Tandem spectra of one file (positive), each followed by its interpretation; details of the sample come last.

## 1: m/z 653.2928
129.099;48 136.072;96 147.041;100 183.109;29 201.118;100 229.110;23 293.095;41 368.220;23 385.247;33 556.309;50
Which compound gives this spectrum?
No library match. Formula: undetermined. Retention 2.9 min.

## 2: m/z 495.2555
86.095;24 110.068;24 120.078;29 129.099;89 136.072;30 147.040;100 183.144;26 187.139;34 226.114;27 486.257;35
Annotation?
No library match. Formula: undetermined. Low-mass fragments fit 86.095 C5H12N+. Possible markers: 86.095 (leucine or isoleucine immonium). Retention 2.9 min.

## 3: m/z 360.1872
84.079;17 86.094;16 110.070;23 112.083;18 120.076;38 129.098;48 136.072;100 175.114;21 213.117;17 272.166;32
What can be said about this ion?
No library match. Formula: undetermined. Low-mass fragments fit 84.079 C5H10N+. Possible markers: 84.079 (lysine or pipecolate immonium). Retention 2.9 min.

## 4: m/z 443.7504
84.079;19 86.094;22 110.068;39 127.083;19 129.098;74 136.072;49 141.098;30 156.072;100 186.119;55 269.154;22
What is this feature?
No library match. Formula: undetermined. Low-mass fragments fit 84.079 C5H10N+. Possible markers: 84.079 (lysine or pipecolate immonium). Retention 2.9 min.

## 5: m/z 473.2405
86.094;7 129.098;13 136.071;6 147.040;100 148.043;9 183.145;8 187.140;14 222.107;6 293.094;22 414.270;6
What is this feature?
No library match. Formula: undetermined. Low-mass fragments fit 86.094 C5H12N+. Retention 2.9 min.

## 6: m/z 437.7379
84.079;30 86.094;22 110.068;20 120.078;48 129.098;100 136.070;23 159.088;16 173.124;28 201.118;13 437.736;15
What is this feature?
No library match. Formula: undetermined. Low-mass fragments fit 86.094 C5H12N+, 84.079 C5H10N+. Possible markers: 86.094 (leucine or isoleucine immonium), 84.079 (lysine or pipecolate immonium). Retention 2.9 min.

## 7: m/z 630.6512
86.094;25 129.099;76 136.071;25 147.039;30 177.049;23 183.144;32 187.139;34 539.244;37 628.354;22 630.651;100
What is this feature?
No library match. Formula: undetermined. Retention 2.9 min.

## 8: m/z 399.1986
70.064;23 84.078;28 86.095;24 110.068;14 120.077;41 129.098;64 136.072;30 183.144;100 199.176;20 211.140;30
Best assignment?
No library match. Formula: undetermined. Low-mass fragments fit 86.095 C5H12N+, 70.064 C4H8N+. Possible markers: 86.095 (leucine or isoleucine immonium), 70.064 (proline immonium). Retention 3.0 min.

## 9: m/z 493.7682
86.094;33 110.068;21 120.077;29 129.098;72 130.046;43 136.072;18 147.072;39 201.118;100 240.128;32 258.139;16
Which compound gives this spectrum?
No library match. Formula: undetermined. Low-mass fragments fit 86.094 C5H12N+. Possible markers: 86.094 (leucine or isoleucine immonium). Retention 3.0 min.

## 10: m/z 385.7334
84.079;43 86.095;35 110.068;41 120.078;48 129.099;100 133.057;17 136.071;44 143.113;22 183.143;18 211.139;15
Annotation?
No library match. Formula: undetermined. Low-mass fragments fit 86.095 C5H12N+, 84.079 C5H10N+. Possible markers: 86.095 (leucine or isoleucine immonium), 84.079 (lysine or pipecolate immonium). Retention 3.0 min.

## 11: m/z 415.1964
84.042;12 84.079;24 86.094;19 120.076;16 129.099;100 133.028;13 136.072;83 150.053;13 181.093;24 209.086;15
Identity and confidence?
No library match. Formula: undetermined. Low-mass fragments fit 84.079 C5H10N+. Possible markers: 84.079 (lysine or pipecolate immonium). Retention 3.0 min.

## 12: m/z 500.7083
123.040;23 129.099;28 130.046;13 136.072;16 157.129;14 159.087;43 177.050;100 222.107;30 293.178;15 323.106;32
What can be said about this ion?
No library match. Formula: undetermined. Retention 3.0 min.

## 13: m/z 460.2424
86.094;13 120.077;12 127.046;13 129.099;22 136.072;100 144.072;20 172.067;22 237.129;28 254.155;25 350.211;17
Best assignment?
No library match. Formula: undetermined. Low-mass fragments fit 86.094 C5H12N+. Retention 3.0 min.

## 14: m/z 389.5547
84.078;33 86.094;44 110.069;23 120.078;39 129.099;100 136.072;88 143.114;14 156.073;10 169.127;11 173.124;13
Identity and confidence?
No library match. Formula: undetermined. Low-mass fragments fit 86.094 C5H12N+. Possible markers: 86.094 (leucine or isoleucine immonium). Retention 3.0 min.

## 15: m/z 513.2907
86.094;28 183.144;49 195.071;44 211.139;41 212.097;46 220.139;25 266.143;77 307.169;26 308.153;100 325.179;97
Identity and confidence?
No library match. Formula: undetermined. Retention 3.0 min.

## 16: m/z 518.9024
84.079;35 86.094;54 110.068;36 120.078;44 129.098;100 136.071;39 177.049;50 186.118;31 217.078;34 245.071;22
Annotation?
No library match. Formula: undetermined. Low-mass fragments fit 86.094 C5H12N+, 84.079 C5H10N+. Possible markers: 86.094 (leucine or isoleucine immonium), 84.079 (lysine or pipecolate immonium). Retention 3.0 min.

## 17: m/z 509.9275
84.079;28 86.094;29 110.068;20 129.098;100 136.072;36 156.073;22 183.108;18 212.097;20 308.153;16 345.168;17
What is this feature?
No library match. Formula: undetermined. Low-mass fragments fit 86.094 C5H12N+, 84.079 C5H10N+. Possible markers: 86.094 (leucine or isoleucine immonium), 84.079 (lysine or pipecolate immonium). Retention 3.1 min.

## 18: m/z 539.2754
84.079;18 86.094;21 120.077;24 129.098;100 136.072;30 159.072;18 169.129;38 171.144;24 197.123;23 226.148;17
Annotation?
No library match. Formula: undetermined. Low-mass fragments fit 84.079 C5H10N+. Possible markers: 84.079 (lysine or pipecolate immonium). Retention 3.1 min.

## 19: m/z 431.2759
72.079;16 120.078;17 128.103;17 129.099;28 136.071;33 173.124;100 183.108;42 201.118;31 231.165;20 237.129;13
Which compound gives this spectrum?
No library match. Formula: undetermined. Low-mass fragments fit 72.079 C4H10N+. Retention 3.1 min.

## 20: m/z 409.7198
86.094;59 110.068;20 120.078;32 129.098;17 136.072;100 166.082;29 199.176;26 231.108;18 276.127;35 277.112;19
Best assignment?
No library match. Formula: undetermined. Retention 3.1 min.

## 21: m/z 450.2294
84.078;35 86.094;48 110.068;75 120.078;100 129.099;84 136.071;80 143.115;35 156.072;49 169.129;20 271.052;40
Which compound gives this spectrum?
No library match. Formula: undetermined. Low-mass fragments fit 86.094 C5H12N+. Possible markers: 86.094 (leucine or isoleucine immonium). Retention 3.1 min.

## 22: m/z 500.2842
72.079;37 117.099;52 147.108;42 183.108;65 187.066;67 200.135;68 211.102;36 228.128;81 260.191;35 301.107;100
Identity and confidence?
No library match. Formula: undetermined. Low-mass fragments fit 72.079 C4H10N+. Retention 3.1 min.

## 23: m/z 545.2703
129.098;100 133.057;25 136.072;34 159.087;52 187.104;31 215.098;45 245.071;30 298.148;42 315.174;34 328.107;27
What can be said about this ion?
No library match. Formula: undetermined. Retention 3.1 min.

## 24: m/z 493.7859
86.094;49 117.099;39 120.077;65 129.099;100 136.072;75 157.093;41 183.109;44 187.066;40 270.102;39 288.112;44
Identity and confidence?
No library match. Formula: undetermined. Low-mass fragments fit 86.094 C5H12N+. Possible markers: 86.094 (leucine or isoleucine immonium). Retention 3.2 min.

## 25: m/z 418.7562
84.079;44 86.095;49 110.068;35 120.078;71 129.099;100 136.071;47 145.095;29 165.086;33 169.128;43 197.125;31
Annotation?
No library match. Formula: undetermined. Low-mass fragments fit 145.095 C6H13N2O2+, 86.095 C5H12N+, 84.079 C5H10N+. Possible markers: 86.095 (leucine or isoleucine immonium), 84.079 (lysine or pipecolate immonium). Retention 3.2 min.

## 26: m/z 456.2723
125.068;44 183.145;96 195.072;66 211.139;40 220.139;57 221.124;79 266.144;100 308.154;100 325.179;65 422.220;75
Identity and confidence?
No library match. Formula: undetermined. Retention 3.2 min.

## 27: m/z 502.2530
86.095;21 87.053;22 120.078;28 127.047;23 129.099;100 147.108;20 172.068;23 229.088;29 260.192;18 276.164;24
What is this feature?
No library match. Formula: undetermined. Low-mass fragments fit 87.053 C3H7N2O+, 86.095 C5H12N+. Possible markers: 86.095 (leucine or isoleucine immonium). Retention 3.2 min.

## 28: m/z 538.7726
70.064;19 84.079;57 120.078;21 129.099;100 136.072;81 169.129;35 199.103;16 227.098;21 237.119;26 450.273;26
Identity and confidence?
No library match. Formula: undetermined. Low-mass fragments fit 84.079 C5H10N+, 70.064 C4H8N+. Possible markers: 84.079 (lysine or pipecolate immonium), 70.064 (proline immonium). Retention 3.2 min.

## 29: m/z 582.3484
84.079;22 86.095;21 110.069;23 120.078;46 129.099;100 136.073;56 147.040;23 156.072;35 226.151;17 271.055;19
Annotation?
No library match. Formula: undetermined. Low-mass fragments fit 86.095 C5H12N+, 84.079 C5H10N+. Possible markers: 86.095 (leucine or isoleucine immonium), 84.079 (lysine or pipecolate immonium). Retention 3.2 min.

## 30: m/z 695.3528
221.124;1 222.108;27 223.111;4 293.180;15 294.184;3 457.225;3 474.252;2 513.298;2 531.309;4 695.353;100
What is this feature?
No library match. Tentative formulas, best first: C42H48N4NaO4+ 0.14. Retention 3.2 min.

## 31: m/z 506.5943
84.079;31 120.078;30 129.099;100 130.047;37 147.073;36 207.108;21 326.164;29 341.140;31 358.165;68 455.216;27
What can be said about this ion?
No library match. Formula: undetermined. Low-mass fragments fit 84.079 C5H10N+. Possible markers: 84.079 (lysine or pipecolate immonium). Retention 3.2 min.

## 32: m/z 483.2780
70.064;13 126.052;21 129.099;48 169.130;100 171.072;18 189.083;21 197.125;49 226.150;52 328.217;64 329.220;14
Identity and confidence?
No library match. Formula: undetermined. Low-mass fragments fit 70.064 C4H8N+. Retention 3.2 min.

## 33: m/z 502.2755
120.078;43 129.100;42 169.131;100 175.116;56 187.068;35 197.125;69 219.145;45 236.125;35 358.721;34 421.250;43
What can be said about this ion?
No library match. Formula: undetermined. Retention 3.2 min.

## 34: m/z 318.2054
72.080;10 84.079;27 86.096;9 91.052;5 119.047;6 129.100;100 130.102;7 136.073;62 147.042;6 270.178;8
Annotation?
Tentative composition C19H28NO3+. This spectrum alone may not be enough to confirm it. Some main peaks are unassigned, so the spectrum may be mixed. Retention 3.2 min.

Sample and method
Species: Solanum tuberosum
Instrument: maXis
Preparation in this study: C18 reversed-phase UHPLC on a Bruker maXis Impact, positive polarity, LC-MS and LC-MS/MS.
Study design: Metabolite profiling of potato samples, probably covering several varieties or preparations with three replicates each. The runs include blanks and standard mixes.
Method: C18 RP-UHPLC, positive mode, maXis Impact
Data set: Food potato 2018
Keywords: Food, potato
